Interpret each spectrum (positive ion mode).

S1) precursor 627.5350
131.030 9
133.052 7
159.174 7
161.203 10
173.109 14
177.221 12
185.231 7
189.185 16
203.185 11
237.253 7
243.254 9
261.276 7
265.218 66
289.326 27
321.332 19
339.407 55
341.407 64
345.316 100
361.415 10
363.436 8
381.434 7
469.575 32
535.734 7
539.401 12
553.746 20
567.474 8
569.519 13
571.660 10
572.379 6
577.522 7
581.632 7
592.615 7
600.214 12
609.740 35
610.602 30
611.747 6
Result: The ion is C41H71O4+. This scan alone may not settle the call. Much of the strong signal is not assigned to this ion. tR 2699 s.

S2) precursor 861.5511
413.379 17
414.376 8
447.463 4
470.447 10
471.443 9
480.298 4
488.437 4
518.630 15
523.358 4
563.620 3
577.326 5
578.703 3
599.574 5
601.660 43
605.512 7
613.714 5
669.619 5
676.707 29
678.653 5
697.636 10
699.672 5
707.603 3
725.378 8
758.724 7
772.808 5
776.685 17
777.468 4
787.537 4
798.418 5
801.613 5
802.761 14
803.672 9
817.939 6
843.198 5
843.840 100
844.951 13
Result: Ion formula probably C45H82O13P+. Another ion of the same compound would help confirm this. Much of the strong signal is not assigned to this ion. tR 2744 s.

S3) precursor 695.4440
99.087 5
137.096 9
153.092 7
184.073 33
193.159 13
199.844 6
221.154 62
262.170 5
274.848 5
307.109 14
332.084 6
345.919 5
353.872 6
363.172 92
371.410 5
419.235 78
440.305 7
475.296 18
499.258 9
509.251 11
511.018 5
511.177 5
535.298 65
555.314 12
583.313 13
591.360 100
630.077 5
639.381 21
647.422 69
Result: Precursor loses C4H8 to 639.381. Low-mass fragments fit 137.096 C9H13O+. No confident formula. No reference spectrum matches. tR 2922 s.

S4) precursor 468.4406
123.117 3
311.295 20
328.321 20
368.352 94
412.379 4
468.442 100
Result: Tentatively CCCCCCCCCCCCCCCCCC(=O)OCCN1C(C)(C)CC(O)CC1(C)C or a related isomer (C29H57NO3, [M+H]+). Class: Fatty Acyls. tR 3055 s.
Peak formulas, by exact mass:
  311.295: C20H39O2+
  328.321: C20H42NO2+
  368.352: C23H46NO2+
  468.442: precursor
Structure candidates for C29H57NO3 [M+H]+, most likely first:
  CCCCCCCCCCCCCCCCCC(=O)OCCN1C(C)(C)CC(O)CC1(C)C (58%)
  other (42%)

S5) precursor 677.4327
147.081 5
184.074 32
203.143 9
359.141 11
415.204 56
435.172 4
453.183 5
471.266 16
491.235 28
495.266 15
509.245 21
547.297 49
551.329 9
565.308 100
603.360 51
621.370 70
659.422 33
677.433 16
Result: Precursor loses H2O to 659.422, C4H8 to 621.370. Formula candidates: C42H62O5P+ 0.55; C32H61N4O11+ 0.14. Top candidate: [M+H]+ of C42H61O5P. Under C42H62O5P+: fragment formulas: 659.422 C42H60O4P+, 621.370 C38H54O5P+, 603.360 C38H52O4P+, 565.308 C34H46O5P+, 551.329 C34H48O4P+, 547.297 C34H44O4P+, 509.245 C30H38O5P+, 495.266 C30H40O4P+, 491.235 C30H36O4P+, 471.266 C28H40O4P+, 453.183 C26H30O5P+, 435.172 C26H28O4P+, 415.204 C24H32O4P+, 359.141 C20H24O4P+, 203.143 C14H19O+, 147.081 C10H11O+. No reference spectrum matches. tR 3115 s.

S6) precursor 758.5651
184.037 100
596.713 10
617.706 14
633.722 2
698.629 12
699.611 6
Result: A weak lead: PC 34:2, C42H80NO8P, [M+H]+. This scan alone may not settle the call. tR 3571 s.
Peak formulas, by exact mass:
  184.037: C4H11NO5P+

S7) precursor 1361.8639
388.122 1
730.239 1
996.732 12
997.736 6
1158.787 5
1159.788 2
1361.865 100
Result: C68H126N2NaO23+; most likely C68H126N2O23 as [M+Na]+. No structure assigned. tR 3641 s.
Peak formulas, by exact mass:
  388.122: C14H23NNaO10+
  1361.865: precursor
Structure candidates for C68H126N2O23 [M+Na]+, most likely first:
  Gb4Cer d18:1/24:0, CCCCCCCCCCCCCC=CC(O)C(COC1OC(CO)C(OC2OC(CO)C(OC3OC(CO)C(O)C(OC4OC(CO)C(O)C(O)C4NC(C)=O)C3O)C(O)C2O)C(O)C1O)NC(=O)CCCCCCCCCCCCCCCCCCCCCCC (12%)
  other (88%)

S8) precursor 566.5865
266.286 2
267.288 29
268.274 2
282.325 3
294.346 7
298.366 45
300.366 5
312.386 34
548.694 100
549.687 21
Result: The ion is C37H76NO2+. This scan alone may not settle the call. Much of the strong signal is not assigned to this ion. tR 3768 s.

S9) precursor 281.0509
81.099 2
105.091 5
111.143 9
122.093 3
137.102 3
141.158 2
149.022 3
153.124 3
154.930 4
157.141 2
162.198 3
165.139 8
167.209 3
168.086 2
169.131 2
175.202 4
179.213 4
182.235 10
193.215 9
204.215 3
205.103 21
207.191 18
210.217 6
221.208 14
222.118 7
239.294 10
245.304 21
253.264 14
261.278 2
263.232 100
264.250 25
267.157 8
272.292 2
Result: No confident formula. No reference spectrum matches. tR 3836 s.

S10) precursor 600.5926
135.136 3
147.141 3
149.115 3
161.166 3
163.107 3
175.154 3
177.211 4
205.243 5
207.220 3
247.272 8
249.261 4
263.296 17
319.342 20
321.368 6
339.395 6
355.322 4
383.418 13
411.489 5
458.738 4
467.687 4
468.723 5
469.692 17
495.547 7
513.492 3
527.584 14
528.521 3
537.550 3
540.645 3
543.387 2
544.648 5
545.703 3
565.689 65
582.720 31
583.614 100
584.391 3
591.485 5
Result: Ion formula probably C37H78NO4+. Much of the strong signal is not assigned to this ion. tR 3944 s.

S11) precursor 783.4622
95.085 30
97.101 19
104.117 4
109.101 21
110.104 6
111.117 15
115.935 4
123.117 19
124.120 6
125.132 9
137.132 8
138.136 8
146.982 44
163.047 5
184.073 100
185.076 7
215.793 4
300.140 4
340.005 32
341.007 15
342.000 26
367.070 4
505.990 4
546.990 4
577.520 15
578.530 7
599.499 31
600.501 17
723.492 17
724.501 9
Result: Low-mass fragments fit 137.132 C10H17+, 125.132 C9H17+, 123.117 C9H15+, 111.117 C8H15+, 109.101 C8H13+, 97.101 C7H13+, 95.085 C7H11+. No confident formula. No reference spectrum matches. tR 3957 s.

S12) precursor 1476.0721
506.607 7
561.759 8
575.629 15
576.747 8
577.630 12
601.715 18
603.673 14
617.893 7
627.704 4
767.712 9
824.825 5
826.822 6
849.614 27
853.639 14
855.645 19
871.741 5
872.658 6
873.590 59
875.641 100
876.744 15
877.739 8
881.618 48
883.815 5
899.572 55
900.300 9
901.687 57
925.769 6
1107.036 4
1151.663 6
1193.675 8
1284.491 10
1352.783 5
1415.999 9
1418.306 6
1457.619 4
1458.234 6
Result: Ion formula probably C81H154NO17P2+. The selected precursor is its M+1 isotope peak. tR 4078 s.

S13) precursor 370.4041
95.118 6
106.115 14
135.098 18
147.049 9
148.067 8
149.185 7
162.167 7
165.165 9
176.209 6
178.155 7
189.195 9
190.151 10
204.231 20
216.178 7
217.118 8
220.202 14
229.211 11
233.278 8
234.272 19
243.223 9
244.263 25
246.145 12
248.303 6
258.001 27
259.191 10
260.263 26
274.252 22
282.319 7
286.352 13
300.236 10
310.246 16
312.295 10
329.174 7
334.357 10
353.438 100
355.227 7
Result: Ion formula probably C24H52NO+. tR 4115 s.

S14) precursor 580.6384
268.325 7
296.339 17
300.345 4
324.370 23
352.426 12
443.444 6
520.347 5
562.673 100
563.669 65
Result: Reads as inorganic or metal-containing ion. tR 4603 s.

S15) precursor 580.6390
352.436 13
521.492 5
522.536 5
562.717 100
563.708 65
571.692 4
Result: Reads as inorganic or metal-containing ion. tR 4678 s.

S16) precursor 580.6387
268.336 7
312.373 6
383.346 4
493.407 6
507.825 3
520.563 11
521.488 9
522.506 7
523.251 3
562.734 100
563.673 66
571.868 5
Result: Reads as inorganic or metal-containing ion. tR 4982 s.

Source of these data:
Sample origin: Homo sapiens
MS platform: LTQ Orbitrap Velos
Treatment: icMERS-CoV infection
Method: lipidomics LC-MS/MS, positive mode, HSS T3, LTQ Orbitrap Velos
Material: primary lung fibroblasts
Time: 36 h
Title: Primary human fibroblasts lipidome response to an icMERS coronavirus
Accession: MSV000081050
